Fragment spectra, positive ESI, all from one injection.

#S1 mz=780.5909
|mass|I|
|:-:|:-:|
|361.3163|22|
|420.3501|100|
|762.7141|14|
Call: Composition C45H83NO7P+; not identified further. A better scan would help confirm this. It comes off at 1396 s.

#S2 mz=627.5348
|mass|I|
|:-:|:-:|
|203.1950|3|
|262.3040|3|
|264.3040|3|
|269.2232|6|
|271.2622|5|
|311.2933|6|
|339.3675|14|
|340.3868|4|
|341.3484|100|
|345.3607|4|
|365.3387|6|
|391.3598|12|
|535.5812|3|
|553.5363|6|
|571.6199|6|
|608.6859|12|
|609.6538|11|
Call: Ion formula probably C41H71O4+. Much of the strong signal is not assigned to this ion. It comes off at 1386 s.

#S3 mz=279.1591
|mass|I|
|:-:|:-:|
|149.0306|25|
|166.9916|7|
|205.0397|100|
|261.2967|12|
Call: Composition C16H23O4+; not identified further. A better scan would help confirm this. Much of the strong signal is not assigned to this ion. It comes off at 1388 s.

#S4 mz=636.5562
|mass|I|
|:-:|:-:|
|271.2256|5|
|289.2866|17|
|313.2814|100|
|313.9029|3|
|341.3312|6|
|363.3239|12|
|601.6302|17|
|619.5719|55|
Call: Ion formula probably C39H74NO5+. Much of the strong signal is not assigned to this ion. It comes off at 1392 s.

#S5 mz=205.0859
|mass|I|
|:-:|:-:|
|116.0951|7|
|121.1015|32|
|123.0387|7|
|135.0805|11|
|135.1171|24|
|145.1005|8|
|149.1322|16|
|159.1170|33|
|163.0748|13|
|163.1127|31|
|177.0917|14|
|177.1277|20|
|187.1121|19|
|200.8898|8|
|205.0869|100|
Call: Composition C12H13O3+; not identified further. A better scan would help confirm this. It comes off at 1396 s.

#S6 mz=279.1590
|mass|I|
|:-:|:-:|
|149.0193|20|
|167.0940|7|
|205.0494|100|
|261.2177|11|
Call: Composition C16H23O4+; not identified further. A better scan would help confirm this. Much of the strong signal is not assigned to this ion. It comes off at 1353 s.

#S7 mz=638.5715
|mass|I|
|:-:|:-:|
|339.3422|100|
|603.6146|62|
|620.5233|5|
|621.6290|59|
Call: Composition C39H76NO5+; not identified further. A better scan would help confirm this. Much of the strong signal is not assigned to this ion. It comes off at 1409 s.

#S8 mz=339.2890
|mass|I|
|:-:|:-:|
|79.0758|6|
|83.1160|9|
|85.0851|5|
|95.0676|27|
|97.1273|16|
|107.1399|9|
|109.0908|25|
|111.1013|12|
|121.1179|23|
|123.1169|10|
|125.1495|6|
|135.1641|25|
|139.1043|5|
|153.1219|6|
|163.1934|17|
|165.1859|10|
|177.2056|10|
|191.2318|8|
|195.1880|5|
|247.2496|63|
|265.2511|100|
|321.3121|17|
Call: Ion formula probably C21H39O3+. A better scan would help confirm this. Much of the strong signal is not assigned to this ion. It comes off at 1355 s.

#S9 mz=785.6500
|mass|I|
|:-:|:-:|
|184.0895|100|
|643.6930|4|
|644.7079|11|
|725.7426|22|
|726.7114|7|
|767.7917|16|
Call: Likely the lipid SM 40:2;O2 (C45H89N2O6P, [M+H]+). Confidence 0.79. It comes off at 1362 s.

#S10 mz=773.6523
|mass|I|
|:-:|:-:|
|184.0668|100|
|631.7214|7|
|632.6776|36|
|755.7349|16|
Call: Ion formula probably C44H90N2O6P+. Much of the strong signal is not assigned to this ion. It comes off at 1372 s.

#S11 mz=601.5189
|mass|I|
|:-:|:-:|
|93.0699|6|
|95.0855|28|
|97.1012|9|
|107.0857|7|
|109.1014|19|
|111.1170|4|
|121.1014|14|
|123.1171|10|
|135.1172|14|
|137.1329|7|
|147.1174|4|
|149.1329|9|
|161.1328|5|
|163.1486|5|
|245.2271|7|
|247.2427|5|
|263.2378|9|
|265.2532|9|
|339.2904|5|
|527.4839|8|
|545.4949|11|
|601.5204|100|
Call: Ion formula probably C39H69O4+. Confidence 0.85. It comes off at 1360 s.
Peak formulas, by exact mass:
- 601.5204 C39H69O4+ (precursor)
- 545.4949 C36H65O3+ loss of C3H4O
- 527.4839 C36H63O2+ loss of C3H6O2
- 339.2904 C21H39O3+
- 265.2532 C18H33O+
- 263.2378 C18H31O+
- 247.2427 C18H31+
- 245.2271 C18H29+
- 163.1486 C12H19+
- 161.1328 C12H17+
- 149.1329 C11H17+
- 147.1174 C11H15+
- 137.1329 C10H17+
- 135.1172 C10H15+
- 123.1171 C9H15+
- 121.1014 C9H13+
- 111.1170 C8H15+
- 109.1014 C8H13+
- 107.0857 C8H11+
- 97.1012 C7H13+
- 95.0855 C7H11+
- 93.0699 C7H9+

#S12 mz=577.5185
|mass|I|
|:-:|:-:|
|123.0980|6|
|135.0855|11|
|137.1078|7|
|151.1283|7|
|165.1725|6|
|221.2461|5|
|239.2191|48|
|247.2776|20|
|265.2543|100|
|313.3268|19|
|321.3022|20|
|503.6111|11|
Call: Ion formula probably C37H69O4+. It comes off at 1403 s.

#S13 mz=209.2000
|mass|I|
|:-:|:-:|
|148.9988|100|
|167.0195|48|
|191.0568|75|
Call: Reads as siloxane background ion. A better scan would help confirm this. Confidence 0.80. It comes off at 1387 s.

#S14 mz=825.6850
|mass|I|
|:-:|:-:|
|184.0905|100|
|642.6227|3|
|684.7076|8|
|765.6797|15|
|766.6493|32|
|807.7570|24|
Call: Ion formula probably C48H94N2O6P+. A better scan would help confirm this. Much of the strong signal is not assigned to this ion. It comes off at 1377 s.

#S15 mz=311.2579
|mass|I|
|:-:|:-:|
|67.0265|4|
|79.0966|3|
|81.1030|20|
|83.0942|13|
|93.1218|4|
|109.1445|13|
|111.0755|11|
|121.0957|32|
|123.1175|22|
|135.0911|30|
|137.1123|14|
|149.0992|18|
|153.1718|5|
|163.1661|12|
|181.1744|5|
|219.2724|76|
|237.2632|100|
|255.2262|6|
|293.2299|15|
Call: Ion formula probably C19H35O3+. Much of the strong signal is not assigned to this ion. It comes off at 1346 s.

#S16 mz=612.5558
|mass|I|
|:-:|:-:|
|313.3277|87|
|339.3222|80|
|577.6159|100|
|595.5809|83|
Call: Ion formula probably C37H74NO5+. Much of the strong signal is not assigned to this ion. It comes off at 1403 s.

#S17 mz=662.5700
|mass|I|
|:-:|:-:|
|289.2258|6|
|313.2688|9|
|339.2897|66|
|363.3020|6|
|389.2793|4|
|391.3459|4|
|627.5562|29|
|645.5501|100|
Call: Ion formula probably C41H76NO5+. It comes off at 1393 s.

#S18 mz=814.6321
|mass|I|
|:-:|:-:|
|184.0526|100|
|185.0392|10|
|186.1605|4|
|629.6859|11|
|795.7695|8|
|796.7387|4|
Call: Likely the lipid PC 38:2 (C46H88NO8P, [M+H]+). A better scan would help confirm this. Confidence 0.79. It comes off at 1358 s.

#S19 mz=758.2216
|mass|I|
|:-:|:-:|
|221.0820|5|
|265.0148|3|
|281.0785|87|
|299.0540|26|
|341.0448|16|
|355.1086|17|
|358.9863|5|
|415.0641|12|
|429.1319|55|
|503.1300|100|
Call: Reads as siloxane background ion. A better scan would help confirm this. Confidence 0.93. It comes off at 1374 s.

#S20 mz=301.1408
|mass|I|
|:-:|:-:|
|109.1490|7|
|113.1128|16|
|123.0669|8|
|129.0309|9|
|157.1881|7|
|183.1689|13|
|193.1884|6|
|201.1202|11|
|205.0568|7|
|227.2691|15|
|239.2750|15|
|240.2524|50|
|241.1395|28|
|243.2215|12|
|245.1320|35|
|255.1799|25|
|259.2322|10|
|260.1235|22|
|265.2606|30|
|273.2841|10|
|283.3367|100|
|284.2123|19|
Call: Composition C16H22NaO4+; not identified further. This ion alone may not settle the call. Much of the strong signal is not assigned to this ion. It comes off at 1394 s.

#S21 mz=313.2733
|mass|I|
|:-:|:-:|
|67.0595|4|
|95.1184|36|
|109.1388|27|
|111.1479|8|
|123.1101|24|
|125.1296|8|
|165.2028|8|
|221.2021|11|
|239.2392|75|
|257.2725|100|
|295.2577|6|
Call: Ion formula probably C19H37O3+. A better scan would help confirm this. Much of the strong signal is not assigned to this ion. It comes off at 1403 s.

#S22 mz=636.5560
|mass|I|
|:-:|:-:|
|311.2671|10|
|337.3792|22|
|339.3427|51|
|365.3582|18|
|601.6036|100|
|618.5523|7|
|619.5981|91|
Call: Reads as inorganic or metal-containing ion. Confidence 0.80. It comes off at 1368 s.

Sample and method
Source: Homo sapiens
Instrument: LTQ Orbitrap Velos
Preparation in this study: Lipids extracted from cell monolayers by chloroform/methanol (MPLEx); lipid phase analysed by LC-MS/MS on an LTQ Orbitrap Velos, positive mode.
Extract: chloroform/methanol lipid phase (MPLEx)
Method: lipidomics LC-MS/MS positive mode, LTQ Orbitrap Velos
Treatment: mock infection (no virus)
Time: 48 h
Material: hepatocarcinoma cell line cells
Study: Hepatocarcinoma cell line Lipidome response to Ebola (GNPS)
